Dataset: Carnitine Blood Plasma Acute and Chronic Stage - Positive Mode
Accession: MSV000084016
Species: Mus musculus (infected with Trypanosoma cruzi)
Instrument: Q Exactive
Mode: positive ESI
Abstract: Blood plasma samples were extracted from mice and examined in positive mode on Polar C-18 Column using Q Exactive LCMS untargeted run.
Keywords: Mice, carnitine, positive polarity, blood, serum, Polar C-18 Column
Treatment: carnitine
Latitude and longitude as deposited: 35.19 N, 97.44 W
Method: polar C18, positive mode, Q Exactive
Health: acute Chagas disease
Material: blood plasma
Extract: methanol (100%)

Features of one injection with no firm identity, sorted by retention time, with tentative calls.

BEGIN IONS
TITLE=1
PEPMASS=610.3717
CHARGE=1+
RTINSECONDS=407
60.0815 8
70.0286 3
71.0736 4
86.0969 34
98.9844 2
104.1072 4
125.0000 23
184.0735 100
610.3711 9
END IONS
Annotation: A weak lead: PC 21:1;O2, C29H56NO10P, [M+H]+.
Peak assignments: 610.3711 C29H57NO10P+ (precursor) | 184.0735 C5H15NO4P+ | 125.0000 C2H6O4P+ | 104.1072 C5H14NO+ | 86.0969 C5H12N+ | 60.0815 C3H10N+

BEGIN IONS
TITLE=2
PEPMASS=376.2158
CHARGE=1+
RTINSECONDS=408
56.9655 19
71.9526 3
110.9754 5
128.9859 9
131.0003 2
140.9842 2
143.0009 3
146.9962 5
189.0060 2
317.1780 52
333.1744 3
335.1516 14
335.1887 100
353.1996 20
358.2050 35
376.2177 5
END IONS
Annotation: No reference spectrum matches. Formula candidates: C18H34NO5S+ 0.46.

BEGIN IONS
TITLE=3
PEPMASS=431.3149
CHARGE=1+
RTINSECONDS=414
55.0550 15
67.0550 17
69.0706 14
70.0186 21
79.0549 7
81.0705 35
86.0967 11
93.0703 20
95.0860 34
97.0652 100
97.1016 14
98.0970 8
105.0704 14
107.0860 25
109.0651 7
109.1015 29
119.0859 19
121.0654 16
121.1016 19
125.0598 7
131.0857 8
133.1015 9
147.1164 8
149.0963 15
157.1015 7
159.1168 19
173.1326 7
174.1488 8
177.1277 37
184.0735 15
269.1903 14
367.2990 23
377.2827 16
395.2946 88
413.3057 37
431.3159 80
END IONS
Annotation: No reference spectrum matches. No formula scored well. Losses from the precursor: H2O to 413.3057, 2 H2O to 395.2946, CH2O2 + H2O to 367.2990. Low-mass fragments fit 173.1326 C13H17+, 159.1168 C12H15+, 157.1015 C12H13+, 133.1015 C10H13+, 131.0857 C10H11+, 121.1016 C9H13+, 121.0654 C8H9O+, 119.0859 C9H11+, 109.1015 C8H13+, 109.0651 C7H9O+, 107.0860 C8H11+, 105.0704 C8H9+, 98.0970 C6H12N+, 97.1016 C7H13+, 97.0652 C6H9O+, 95.0860 C7H11+, 93.0703 C7H9+, 86.0967 C5H12N+, 81.0705 C6H9+, 79.0549 C6H7+, 69.0706 C5H9+, 67.0550 C5H7+, 55.0550 C4H7+.

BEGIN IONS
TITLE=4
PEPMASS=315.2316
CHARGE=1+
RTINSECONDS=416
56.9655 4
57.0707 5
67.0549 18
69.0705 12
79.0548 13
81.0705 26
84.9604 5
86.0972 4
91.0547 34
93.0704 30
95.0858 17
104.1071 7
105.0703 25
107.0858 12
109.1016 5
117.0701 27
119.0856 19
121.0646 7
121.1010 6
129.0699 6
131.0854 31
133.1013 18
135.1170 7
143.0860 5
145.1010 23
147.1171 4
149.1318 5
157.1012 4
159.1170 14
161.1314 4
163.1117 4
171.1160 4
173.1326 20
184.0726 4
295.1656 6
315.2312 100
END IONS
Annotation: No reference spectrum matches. No formula scored well. Low-mass fragments fit 173.1326 C13H17+, 159.1170 C12H15+, 157.1012 C12H13+, 147.1171 C11H15+, 145.1010 C11H13+, 143.0860 C11H11+, 135.1170 C10H15+, 133.1013 C10H13+, 131.0854 C10H11+, 129.0699 C10H9+, 121.1010 C9H13+, 119.0856 C9H11+, 117.0701 C9H9+, 109.1016 C8H13+, 107.0858 C8H11+, 105.0703 C8H9+, 104.1071 C5H14NO+, 95.0858 C7H11+, 93.0704 C7H9+, 91.0547 C7H7+, 86.0972 C5H12N+, 81.0705 C6H9+, 79.0548 C6H7+, 69.0705 C5H9+, 67.0549 C5H7+, 57.0707 C4H9+.

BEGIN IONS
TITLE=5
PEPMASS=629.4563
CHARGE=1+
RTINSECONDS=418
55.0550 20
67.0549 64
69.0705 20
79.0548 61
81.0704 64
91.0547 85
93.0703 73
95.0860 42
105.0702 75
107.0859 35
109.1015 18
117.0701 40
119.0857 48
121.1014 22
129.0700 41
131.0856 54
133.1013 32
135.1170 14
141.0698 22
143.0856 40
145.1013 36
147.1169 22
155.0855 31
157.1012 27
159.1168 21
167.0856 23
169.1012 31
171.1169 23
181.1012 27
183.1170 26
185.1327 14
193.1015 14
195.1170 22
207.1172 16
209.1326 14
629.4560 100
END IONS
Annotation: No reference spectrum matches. Formula candidates: C42H61O4+ 0.74. Top candidate: [M+H]+ of C42H60O4. Under C42H61O4+: peaks explained: 209.1326 C16H17+, 207.1172 C16H15+, 195.1170 C15H15+, 193.1015 C15H13+, 185.1327 C14H17+, 183.1170 C14H15+, 181.1012 C14H13+, 171.1169 C13H15+, 169.1012 C13H13+, 167.0856 C13H11+, 159.1168 C12H15+, 157.1012 C12H13+, 155.0855 C12H11+, 147.1169 C11H15+, 145.1013 C11H13+, 143.0856 C11H11+, 141.0698 C11H9+, 135.1170 C10H15+, 133.1013 C10H13+, 131.0856 C10H11+, 129.0700 C10H9+, 121.1014 C9H13+, 119.0857 C9H11+, 117.0701 C9H9+, 109.1015 C8H13+, 107.0859 C8H11+, 105.0702 C8H9+, 95.0860 C7H11+, 93.0703 C7H9+, 91.0547 C7H7+, 81.0704 C6H9+, 79.0548 C6H7+, 69.0705 C5H9+, 67.0549 C5H7+, 55.0550 C4H7+.

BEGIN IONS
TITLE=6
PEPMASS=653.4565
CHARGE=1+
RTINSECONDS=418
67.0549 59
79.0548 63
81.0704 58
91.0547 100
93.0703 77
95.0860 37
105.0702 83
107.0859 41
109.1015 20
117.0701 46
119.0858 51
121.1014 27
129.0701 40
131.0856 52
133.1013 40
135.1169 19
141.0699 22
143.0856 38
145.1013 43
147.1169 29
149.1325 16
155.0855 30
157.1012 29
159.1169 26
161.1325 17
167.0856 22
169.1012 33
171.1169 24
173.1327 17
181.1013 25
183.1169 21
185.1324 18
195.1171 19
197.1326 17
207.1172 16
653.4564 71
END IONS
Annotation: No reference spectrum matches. Formula candidates: C44H61O4+ 0.58. Top candidate: [M+H]+ of C44H60O4. Under C44H61O4+: assigned ions: 207.1172 C16H15+, 197.1326 C15H17+, 195.1171 C15H15+, 185.1324 C14H17+, 183.1169 C14H15+, 181.1013 C14H13+, 173.1327 C13H17+, 171.1169 C13H15+, 169.1012 C13H13+, 167.0856 C13H11+, 161.1325 C12H17+, 159.1169 C12H15+, 157.1012 C12H13+, 155.0855 C12H11+, 149.1325 C11H17+, 147.1169 C11H15+, 145.1013 C11H13+, 143.0856 C11H11+, 141.0699 C11H9+, 135.1169 C10H15+, 133.1013 C10H13+, 131.0856 C10H11+, 129.0701 C10H9+, 121.1014 C9H13+, 119.0858 C9H11+, 117.0701 C9H9+, 109.1015 C8H13+, 107.0859 C8H11+, 105.0702 C8H9+, 95.0860 C7H11+, 93.0703 C7H9+, 91.0547 C7H7+, 81.0704 C6H9+, 79.0548 C6H7+, 67.0549 C5H7+.

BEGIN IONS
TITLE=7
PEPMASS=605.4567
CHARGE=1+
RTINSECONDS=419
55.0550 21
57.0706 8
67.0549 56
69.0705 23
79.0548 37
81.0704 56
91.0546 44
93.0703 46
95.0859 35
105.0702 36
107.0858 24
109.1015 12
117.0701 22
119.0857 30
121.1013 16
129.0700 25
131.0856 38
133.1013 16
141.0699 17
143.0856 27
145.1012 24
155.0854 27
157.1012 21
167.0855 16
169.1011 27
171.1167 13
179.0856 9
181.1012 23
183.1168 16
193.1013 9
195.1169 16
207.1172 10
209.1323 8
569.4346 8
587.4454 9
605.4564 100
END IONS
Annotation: Ion formula probably C40H61O4+.
Peak assignments: 605.4564 C40H61O4+ (precursor) | 587.4454 C40H59O3+ (H2O lost) | 569.4346 C40H57O2+ (2 H2O lost) | 209.1323 C16H17+ | 207.1172 C16H15+ | 195.1169 C15H15+ | 193.1013 C15H13+ | 183.1168 C14H15+ | 181.1012 C14H13+ | 179.0856 C14H11+ | 171.1167 C13H15+ | 169.1011 C13H13+ | 167.0855 C13H11+ | 157.1012 C12H13+ | 155.0854 C12H11+ | 145.1012 C11H13+ | 143.0856 C11H11+ | 141.0699 C11H9+ | 133.1013 C10H13+ | 131.0856 C10H11+ | 129.0700 C10H9+ | 121.1013 C9H13+ | 119.0857 C9H11+ | 117.0701 C9H9+ | 109.1015 C8H13+ | 107.0858 C8H11+ | 105.0702 C8H9+ | 95.0859 C7H11+ | 93.0703 C7H9+ | 91.0546 C7H7+ | 81.0704 C6H9+ | 79.0548 C6H7+ | 69.0705 C5H9+ | 67.0549 C5H7+ | 57.0706 C4H9+ | 55.0550 C4H7+

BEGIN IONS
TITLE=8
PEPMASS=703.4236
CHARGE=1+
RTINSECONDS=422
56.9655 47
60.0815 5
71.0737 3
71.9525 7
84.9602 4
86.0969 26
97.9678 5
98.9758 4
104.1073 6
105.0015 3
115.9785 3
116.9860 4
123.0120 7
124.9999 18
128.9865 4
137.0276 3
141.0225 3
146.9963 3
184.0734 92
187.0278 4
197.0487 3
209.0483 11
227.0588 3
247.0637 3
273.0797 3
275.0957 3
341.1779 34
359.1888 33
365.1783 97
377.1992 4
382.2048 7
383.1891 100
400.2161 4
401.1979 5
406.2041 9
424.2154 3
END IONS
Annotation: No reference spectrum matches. No formula scored well. Low-mass fragments fit 104.1073 C5H14NO+, 86.0969 C5H12N+, 60.0815 C3H10N+.

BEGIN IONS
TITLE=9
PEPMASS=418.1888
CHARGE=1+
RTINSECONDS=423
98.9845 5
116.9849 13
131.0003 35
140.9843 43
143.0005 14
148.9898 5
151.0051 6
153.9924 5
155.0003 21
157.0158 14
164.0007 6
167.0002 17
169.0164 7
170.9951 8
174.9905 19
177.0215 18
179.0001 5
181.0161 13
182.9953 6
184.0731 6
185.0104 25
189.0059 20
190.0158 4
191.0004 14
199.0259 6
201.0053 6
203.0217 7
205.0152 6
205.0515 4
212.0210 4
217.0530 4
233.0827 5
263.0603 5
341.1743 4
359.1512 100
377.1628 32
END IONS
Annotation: Likely metal adduct ion.

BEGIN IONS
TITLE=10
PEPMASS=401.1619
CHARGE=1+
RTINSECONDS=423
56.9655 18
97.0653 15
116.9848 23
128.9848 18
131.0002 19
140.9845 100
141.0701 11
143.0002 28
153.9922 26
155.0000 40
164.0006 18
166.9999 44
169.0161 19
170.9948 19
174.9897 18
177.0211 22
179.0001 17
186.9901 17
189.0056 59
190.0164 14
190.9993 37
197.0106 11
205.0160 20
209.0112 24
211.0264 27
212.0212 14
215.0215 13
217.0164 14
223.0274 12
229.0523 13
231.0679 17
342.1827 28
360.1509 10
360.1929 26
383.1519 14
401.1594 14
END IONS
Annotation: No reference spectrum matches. No formula scored well. Losses from the precursor: H2O to 383.1519. Low-mass fragments fit 141.0701 C11H9+, 97.0653 C6H9O+.

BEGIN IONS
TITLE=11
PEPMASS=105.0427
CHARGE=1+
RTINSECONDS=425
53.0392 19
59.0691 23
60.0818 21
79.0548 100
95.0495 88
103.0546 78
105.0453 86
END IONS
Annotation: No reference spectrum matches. No formula scored well. Low-mass fragments fit 53.0392 C4H5+.

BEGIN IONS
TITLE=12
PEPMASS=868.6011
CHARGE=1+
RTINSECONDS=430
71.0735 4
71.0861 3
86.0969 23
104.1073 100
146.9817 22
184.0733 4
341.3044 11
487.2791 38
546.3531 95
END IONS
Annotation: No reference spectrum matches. No formula scored well. Low-mass fragments fit 104.1073 C5H14NO+, 86.0969 C5H12N+.

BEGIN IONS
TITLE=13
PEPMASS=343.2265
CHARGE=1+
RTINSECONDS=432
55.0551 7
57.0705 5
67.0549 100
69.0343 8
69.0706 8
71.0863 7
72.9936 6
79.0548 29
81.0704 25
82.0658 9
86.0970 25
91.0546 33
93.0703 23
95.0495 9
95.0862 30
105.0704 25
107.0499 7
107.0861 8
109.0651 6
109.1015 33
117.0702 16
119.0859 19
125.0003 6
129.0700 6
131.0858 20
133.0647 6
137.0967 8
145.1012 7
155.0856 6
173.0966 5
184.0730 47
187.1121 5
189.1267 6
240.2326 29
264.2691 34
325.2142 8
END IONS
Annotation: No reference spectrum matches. No formula scored well. Low-mass fragments fit 155.0856 C12H11+, 145.1012 C11H13+, 137.0967 C9H13O+, 131.0858 C10H11+, 129.0700 C10H9+, 119.0859 C9H11+, 117.0702 C9H9+, 109.1015 C8H13+, 109.0651 C7H9O+, 107.0861 C8H11+, 107.0499 C7H7O+, 105.0704 C8H9+, 95.0862 C7H11+, 95.0495 C6H7O+, 93.0703 C7H9+, 91.0546 C7H7+, 86.0970 C5H12N+, 82.0658 C5H8N+, 81.0704 C6H9+, 79.0548 C6H7+, 71.0863 C5H11+, 69.0706 C5H9+, 69.0343 C4H5O+, 67.0549 C5H7+, 55.0551 C4H7+.

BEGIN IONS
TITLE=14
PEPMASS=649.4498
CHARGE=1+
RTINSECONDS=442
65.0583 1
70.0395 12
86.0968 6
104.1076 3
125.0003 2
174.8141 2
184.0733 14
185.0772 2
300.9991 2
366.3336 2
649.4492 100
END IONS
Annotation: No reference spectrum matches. No formula scored well. Low-mass fragments fit 104.1076 C5H14NO+, 86.0968 C5H12N+, 70.0395 C2H4N3+.

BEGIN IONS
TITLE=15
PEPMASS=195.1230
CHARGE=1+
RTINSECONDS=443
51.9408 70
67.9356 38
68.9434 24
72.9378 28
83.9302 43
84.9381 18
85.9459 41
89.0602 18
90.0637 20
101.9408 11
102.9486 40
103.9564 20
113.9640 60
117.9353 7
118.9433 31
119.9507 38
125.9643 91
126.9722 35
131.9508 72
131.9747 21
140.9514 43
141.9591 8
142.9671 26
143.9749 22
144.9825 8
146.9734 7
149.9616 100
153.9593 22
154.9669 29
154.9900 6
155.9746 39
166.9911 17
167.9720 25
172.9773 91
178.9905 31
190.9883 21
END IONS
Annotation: Likely inorganic or metal-containing ion.

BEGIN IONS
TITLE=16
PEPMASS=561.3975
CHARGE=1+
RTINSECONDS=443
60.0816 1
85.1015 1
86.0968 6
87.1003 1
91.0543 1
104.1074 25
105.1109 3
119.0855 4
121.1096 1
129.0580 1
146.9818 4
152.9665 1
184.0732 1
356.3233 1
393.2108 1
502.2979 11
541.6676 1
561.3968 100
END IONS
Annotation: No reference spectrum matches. No formula scored well. Low-mass fragments fit 119.0855 C9H11+, 104.1074 C5H14NO+, 86.0968 C5H12N+.
